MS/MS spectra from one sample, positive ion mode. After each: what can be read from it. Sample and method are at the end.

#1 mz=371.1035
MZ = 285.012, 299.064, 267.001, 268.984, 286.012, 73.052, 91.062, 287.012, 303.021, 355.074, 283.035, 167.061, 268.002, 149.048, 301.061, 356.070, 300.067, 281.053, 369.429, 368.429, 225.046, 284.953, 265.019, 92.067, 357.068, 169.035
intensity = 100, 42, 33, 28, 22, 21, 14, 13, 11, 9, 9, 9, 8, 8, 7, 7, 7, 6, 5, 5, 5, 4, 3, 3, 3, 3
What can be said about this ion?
Likely siloxane background ion. (p = 0.95). Eluted at 431 s.

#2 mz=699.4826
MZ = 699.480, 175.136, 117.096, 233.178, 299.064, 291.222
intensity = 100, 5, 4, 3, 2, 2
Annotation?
Likely siloxane background ion. A better scan would help confirm this. (p = 0.91). Eluted at 444 s.

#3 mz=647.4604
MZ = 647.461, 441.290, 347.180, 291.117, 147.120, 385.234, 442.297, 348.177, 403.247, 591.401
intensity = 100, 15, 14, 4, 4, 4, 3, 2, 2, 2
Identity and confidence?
[M+H]+ of C42H63O3P; best candidate, uncertain: Irgafos 168, CC(C)(C)c1ccc(OP(Oc2ccc(C(C)(C)C)cc2C(C)(C)C)Oc2ccc(C(C)(C)C)cc2C(C)(C)C)c(C(C)(C)C)c1. (p = 0.60). Eluted at 448 s.
Fragment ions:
m/z 591.401 C38H56O3P+ loss of C4H8
m/z 647.461 precursor
Chance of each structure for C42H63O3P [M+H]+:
Irgafos 168, CC(C)(C)c1ccc(OP(Oc2ccc(C(C)(C)C)cc2C(C)(C)C)Oc2ccc(C(C)(C)C)cc2C(C)(C)C)c(C(C)(C)C)c1, p=0.60
tris(3,5-ditert-butylphenyl) phosphite, CC(C)(C)c1cc(OP(Oc2cc(C(C)(C)C)cc(C(C)(C)C)c2)Oc2cc(C(C)(C)C)cc(C(C)(C)C)c2)cc(C(C)(C)C)c1, p=0.04
other, p=0.36

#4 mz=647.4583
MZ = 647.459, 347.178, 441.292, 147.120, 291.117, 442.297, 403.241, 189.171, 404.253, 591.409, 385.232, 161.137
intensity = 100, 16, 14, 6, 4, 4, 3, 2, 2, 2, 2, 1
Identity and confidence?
[M+H]+ of C42H63O3P; best candidate, uncertain: Irgafos 168, CC(C)(C)c1ccc(OP(Oc2ccc(C(C)(C)C)cc2C(C)(C)C)Oc2ccc(C(C)(C)C)cc2C(C)(C)C)c(C(C)(C)C)c1. (p = 0.59). Eluted at 450 s.
Fragment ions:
m/z 291.117 C23H15+
m/z 403.241 C24H36O3P+
m/z 647.459 precursor
Chance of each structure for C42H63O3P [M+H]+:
Irgafos 168, CC(C)(C)c1ccc(OP(Oc2ccc(C(C)(C)C)cc2C(C)(C)C)Oc2ccc(C(C)(C)C)cc2C(C)(C)C)c(C(C)(C)C)c1, p=0.59
tris(3,5-ditert-butylphenyl) phosphite, CC(C)(C)c1cc(OP(Oc2cc(C(C)(C)C)cc(C(C)(C)C)c2)Oc2cc(C(C)(C)C)cc(C(C)(C)C)c2)cc(C(C)(C)C)c1, p=0.04
other, p=0.37

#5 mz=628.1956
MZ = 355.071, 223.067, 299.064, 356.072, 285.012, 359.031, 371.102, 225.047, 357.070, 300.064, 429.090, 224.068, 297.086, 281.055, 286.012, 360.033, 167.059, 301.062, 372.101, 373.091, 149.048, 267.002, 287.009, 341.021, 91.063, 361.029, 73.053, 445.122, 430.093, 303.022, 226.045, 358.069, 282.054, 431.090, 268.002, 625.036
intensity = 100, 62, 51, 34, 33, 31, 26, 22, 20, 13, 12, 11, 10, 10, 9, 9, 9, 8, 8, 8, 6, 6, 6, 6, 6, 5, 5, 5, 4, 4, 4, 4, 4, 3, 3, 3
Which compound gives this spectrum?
Likely siloxane background ion. (p = 0.95). Eluted at 458 s.

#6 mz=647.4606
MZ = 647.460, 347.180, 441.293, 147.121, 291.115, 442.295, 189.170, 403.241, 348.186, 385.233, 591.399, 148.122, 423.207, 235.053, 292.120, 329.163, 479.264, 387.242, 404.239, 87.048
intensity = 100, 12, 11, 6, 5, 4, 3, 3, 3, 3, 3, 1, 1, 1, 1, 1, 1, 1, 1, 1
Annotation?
[M+H]+ of C42H63O3P; best candidate, uncertain: Irgafos 168, CC(C)(C)c1ccc(OP(Oc2ccc(C(C)(C)C)cc2C(C)(C)C)Oc2ccc(C(C)(C)C)cc2C(C)(C)C)c(C(C)(C)C)c1. (p = 0.59). Eluted at 461 s.
Fragment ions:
m/z 403.241 C24H36O3P+
m/z 423.207 C26H32O3P+
m/z 591.399 C38H56O3P+ loss of C4H8
m/z 647.460 precursor
Chance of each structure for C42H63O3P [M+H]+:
Irgafos 168, CC(C)(C)c1ccc(OP(Oc2ccc(C(C)(C)C)cc2C(C)(C)C)Oc2ccc(C(C)(C)C)cc2C(C)(C)C)c(C(C)(C)C)c1, p=0.59
tris(3,5-ditert-butylphenyl) phosphite, CC(C)(C)c1cc(OP(Oc2cc(C(C)(C)C)cc(C(C)(C)C)c2)Oc2cc(C(C)(C)C)cc(C(C)(C)C)c2)cc(C(C)(C)C)c1, p=0.04
other, p=0.37

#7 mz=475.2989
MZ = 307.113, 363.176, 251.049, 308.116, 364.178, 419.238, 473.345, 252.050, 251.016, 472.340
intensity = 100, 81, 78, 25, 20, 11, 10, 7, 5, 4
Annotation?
Ion C28H44O4P+, likely [M+H]+ of C28H43O4P; structure open. Much of the strong signal is not assigned to this ion. Eluted at 465 s.

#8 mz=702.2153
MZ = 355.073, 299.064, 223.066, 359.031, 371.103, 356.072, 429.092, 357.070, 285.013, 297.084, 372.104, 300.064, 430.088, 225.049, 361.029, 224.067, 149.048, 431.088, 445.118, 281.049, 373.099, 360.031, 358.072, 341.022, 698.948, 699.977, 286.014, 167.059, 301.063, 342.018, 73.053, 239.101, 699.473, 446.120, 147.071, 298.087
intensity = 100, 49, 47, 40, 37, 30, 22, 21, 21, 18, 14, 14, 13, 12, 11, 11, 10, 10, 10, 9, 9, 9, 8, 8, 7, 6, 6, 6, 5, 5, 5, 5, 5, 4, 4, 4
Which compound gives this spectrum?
Likely siloxane background ion. (p = 0.95). Eluted at 482 s.

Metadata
Source: Staphylococcus aureus
MS platform: maXis
Preparation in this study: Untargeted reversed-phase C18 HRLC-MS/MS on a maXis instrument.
Study design: Untargeted metabolomics of Staphylococcus aureus grown in cation-adjusted Mueller-Hinton broth (CA-MHB) as part of an antimicrobial resistance metabolomics project.
Medium: CA-MHB
Method: RP-C18 untargeted HRLC-MS/MS, maXis
Data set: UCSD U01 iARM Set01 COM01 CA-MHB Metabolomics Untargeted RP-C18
Tags: UCSD U01
